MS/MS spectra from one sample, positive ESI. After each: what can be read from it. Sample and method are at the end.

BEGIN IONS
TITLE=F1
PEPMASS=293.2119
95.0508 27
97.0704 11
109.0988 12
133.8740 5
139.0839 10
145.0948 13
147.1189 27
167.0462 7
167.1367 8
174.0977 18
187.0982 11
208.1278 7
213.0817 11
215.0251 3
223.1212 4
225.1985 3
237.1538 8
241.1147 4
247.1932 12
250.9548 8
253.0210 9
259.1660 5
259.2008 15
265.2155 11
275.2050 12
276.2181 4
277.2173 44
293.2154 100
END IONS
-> Neutral losses: CO to 265.2155. By mass alone: 95.0508 C6H7O+. Formula: undetermined. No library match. Eluted at 263 s.

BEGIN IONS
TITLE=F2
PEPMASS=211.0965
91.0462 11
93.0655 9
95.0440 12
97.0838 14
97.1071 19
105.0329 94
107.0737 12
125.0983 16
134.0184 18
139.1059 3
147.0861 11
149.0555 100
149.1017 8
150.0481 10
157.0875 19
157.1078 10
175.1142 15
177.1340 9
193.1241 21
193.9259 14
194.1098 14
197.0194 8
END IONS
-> Ion formula probably C11H15O4+. This scan alone may not settle the call. Eluted at 265 s.

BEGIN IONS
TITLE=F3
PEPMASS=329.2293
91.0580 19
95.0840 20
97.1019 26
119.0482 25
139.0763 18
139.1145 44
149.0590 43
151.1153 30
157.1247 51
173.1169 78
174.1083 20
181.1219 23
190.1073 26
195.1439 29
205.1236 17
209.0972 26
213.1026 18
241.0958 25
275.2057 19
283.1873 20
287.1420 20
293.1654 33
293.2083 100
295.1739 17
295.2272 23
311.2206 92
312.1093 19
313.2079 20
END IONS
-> Ion formula probably C18H33O5+. This scan alone may not settle the call. Much of the strong signal is not assigned to this ion. Eluted at 269 s.

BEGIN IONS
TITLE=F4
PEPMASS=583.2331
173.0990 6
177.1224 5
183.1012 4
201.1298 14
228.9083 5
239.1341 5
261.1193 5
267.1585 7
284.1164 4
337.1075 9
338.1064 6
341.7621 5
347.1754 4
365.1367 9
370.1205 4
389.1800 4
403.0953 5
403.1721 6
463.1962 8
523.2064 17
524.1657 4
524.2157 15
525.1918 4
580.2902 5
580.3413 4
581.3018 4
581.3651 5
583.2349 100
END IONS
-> Neutral losses: C3H9N to 524.1657, C6H12O6 to 403.1721. Formula: undetermined. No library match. Eluted at 269 s.

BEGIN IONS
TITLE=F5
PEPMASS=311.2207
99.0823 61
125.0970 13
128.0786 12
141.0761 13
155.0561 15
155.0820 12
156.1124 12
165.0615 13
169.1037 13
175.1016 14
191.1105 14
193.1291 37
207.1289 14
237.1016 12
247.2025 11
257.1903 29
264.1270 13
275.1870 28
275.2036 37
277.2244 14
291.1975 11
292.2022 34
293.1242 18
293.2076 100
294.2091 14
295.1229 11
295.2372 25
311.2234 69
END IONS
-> Ion formula C18H31O4+; adduct and structure open. This scan alone may not settle the call. Much of the strong signal is not assigned to this ion. Eluted at 271 s.

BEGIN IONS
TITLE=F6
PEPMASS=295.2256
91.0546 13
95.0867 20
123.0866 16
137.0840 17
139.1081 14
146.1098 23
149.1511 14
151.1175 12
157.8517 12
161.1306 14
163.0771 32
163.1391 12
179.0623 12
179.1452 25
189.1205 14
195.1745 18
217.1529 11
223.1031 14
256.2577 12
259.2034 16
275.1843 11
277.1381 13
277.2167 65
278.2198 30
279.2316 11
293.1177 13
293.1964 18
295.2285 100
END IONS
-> Ion formula C18H31O3+; adduct and structure open. Eluted at 272 s.

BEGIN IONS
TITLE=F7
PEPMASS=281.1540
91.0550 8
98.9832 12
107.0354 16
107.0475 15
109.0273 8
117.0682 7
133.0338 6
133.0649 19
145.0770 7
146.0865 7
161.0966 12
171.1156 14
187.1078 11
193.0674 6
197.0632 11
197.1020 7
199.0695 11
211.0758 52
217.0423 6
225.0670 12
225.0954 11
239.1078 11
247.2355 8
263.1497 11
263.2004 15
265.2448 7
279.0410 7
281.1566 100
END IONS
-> Ion formula probably C19H21O2+. Eluted at 272 s.

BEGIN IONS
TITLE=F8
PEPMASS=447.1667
89.0608 19 C4H9O2+
105.0318 12 C7H5O+
149.0220 55 C8H5O3+
149.0611 100 C9H9O2+
150.0274 6
150.0546 10
193.0585 18
193.0858 56 C11H13O3+
211.0943 4 C11H15O4+
211.1161 5 C8H19O6+
227.1181 5
232.0832 4
233.0742 4
237.0386 5 C11H9O6+
237.0759 13 C12H13O5+
239.0925 5 C12H15O5+
245.1425 5
261.0949 4 C11H17O7+ loss of C12H10O2
282.1105 4
290.1250 4
291.0932 5
293.1970 5
341.1037 28 C19H17O6+ loss of C4H10O3
342.0801 9
429.2002 4
429.2554 8
445.2064 8
445.2485 8
END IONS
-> C23H27O9+; most likely C23H26O9 as [M+H]+. No structure assigned. Likely class: Benzene and substituted derivatives. (p = 0.89). Eluted at 274 s.
Possible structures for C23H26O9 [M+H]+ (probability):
  O=C(OCCOCCOC(=O)c1ccccc1C(=O)OCCOCCO)c1ccccc1 (in silico) (0.22)
  something else (0.78)

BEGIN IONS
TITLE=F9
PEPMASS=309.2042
85.1003 6 C6H13+
99.0881 6
107.0509 8 C7H7O+
107.0898 9
117.0692 6 C9H9+ loss of C9H20O4
119.0898 6
121.0709 6
125.0972 12 C8H13O+ loss of C10H16O3
130.0391 7
133.0630 5 C9H9O+ loss of C9H20O3
147.0705 7
149.0977 12 C10H13O+ loss of C8H16O3
155.1009 6
162.0890 7
173.1225 7
183.0876 6
191.0905 5
193.1173 7
197.0019 6
197.0782 6
229.0778 7
252.0766 5
255.1100 19
268.1660 5
273.1914 7
291.1985 100 C18H27O3+ loss of H2O
292.2011 15
293.1849 6
END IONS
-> Ion formula probably C18H29O4+. This scan alone may not settle the call. (p = 0.82). Eluted at 274 s.
Possible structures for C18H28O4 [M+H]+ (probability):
  5-O-Methylembelin, CCCCCCCCCCCC1=C(O)C(=O)C=C(OC)C1=O (0.17)
  C=CCC1OC2OC3(C)CCC4C(C)CCC(C1C)C24OO3 (0.03)
  something else (0.80)

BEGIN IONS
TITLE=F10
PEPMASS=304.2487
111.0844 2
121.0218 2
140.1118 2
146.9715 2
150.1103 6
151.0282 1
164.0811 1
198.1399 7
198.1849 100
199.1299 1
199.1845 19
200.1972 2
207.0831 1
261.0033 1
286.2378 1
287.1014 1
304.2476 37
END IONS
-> Candidate ion formulas, none certain: C16H34NO4+, score 0.43. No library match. Eluted at 277 s.

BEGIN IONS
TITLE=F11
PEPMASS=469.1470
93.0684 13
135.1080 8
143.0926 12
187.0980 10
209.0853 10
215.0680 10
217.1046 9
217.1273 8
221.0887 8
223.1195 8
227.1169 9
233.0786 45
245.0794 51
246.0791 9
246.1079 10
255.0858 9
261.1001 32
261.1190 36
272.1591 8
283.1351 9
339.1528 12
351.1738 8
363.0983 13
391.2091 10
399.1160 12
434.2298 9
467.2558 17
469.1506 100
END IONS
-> Ion formula probably C23H26NaO9+. This ion alone may not settle the call. Eluted at 279 s.

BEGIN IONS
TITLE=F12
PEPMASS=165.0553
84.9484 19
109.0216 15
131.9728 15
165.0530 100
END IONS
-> Ion formula probably C9H9O3+. This scan alone may not settle the call. Eluted at 282 s.

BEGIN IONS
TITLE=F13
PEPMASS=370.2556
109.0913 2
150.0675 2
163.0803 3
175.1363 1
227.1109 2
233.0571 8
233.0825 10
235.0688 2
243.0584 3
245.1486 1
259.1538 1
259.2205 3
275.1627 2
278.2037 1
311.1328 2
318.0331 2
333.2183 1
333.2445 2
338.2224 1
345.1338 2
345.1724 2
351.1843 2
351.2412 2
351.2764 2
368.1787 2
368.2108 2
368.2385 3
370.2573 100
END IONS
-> Ion formula C18H37NNaO5+; adduct and structure open. This ion alone may not settle the call. Eluted at 282 s.

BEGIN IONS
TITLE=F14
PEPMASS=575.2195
87.0457 3
144.0806 4
201.0642 3
233.0754 5
233.0962 8
243.0909 4
245.1007 3
261.0532 4
261.1111 51
262.1036 7
263.0894 4
276.1472 5
278.1277 4
315.2218 5
320.1743 4
321.1219 5 C22H18NaO+
335.1713 4
335.2198 5
337.0515 10
337.1041 100
338.1062 21
339.1084 5
364.9448 4
365.1331 82 C20H22NaO5+
366.1430 12
367.1421 4 C18H23O8+
434.0541 4
460.1636 3
END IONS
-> C31H36NaO9+; most likely C31H36O9 as [M+Na]+. No structure assigned. (p = 0.76). Eluted at 283 s.

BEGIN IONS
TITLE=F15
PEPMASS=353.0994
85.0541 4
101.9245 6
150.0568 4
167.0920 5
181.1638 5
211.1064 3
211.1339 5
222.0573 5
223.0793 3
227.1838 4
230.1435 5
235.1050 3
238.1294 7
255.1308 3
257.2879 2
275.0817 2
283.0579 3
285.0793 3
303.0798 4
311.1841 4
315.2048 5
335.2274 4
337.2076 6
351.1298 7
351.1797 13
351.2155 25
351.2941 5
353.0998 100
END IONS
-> Ion formula probably C18H18NaO6+. This ion alone may not settle the call. Eluted at 283 s.

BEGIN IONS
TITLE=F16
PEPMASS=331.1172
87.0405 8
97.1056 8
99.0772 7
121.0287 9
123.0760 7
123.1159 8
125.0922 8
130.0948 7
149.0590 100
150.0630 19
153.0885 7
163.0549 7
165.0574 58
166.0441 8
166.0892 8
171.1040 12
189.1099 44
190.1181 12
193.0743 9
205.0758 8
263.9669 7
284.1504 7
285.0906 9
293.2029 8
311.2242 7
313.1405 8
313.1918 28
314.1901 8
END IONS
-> Ion formula probably C18H19O6+. This scan alone may not settle the call. Much of the strong signal is not assigned to this ion. Eluted at 283 s.

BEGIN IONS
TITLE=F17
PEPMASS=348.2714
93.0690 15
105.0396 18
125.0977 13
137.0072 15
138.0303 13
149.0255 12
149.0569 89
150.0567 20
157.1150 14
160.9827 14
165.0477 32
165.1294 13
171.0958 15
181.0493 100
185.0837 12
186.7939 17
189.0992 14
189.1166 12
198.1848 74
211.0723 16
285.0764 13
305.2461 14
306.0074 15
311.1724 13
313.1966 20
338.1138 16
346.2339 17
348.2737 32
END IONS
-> Ion formula C18H38NO5+; adduct and structure open. This scan alone may not settle the call. Eluted at 283 s.

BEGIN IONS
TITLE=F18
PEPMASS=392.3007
123.0478 3
149.0102 3
149.0667 3
149.1017 3
167.0247 3
167.0435 3
169.0955 4
178.1256 4
181.1637 3
189.0611 3
198.1349 3
198.1862 100 C12H24NO+ loss of C8H18O5
199.1810 10
200.1929 3
201.0938 3
233.0552 3
233.0827 6
238.1575 5
265.1361 3
274.0692 3
290.2771 3
313.0528 3
345.2017 3
347.1876 3
351.1584 3
374.3041 3
387.1685 4
392.3017 58 precursor
END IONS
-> C20H42NO6+; most likely C20H41NO6 as [M+H]+. No structure assigned. This scan alone may not settle the call. (p = 0.76). Eluted at 284 s.
Possible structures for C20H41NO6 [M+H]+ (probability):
  CCCCCCCCCC(=O)NCCOCCOCCOCCOCCO (in silico) (0.16)
  something else (0.84)

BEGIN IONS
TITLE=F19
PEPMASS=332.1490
105.0356 9
106.0866 10 C4H12NO2+
110.1103 6
125.0988 6
149.0135 9
149.0599 100 C9H9O2+ loss of C9H13NO3
165.0569 9
171.1004 6 C9H15O3+ loss of C9H7NO2
173.0951 9 C12H13O+ loss of C6H9NO4
211.1383 8
212.0811 5
213.1218 6
213.1491 5
217.1943 5
231.0980 6
237.0684 6
259.2047 7
280.7478 5
287.2173 6
289.2139 5
295.2309 12
296.2271 8
311.0504 6
313.0760 9
313.2449 5
315.0857 5
315.1217 9 C18H19O5+ loss of NH3
332.1488 7 precursor
END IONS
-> Ion formula probably C18H22NO5+. (p = 0.57). Eluted at 286 s.
Possible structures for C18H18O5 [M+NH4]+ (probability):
  Diethylene glycol dibenzoate, O=C(OCCOCCOC(=O)c1ccccc1)c1ccccc1 (0.13)
  something else (0.87)

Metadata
Source given for the study: environmental samples
Instrument: maXis
Study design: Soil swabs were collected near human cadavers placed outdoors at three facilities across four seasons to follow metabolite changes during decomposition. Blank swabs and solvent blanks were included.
Sample: treatment: cadaver decomposition; method: reverse phase C18, positive ESI, maXis II; material: soil swab near human cadaver; setting: temperate forest facility
Project: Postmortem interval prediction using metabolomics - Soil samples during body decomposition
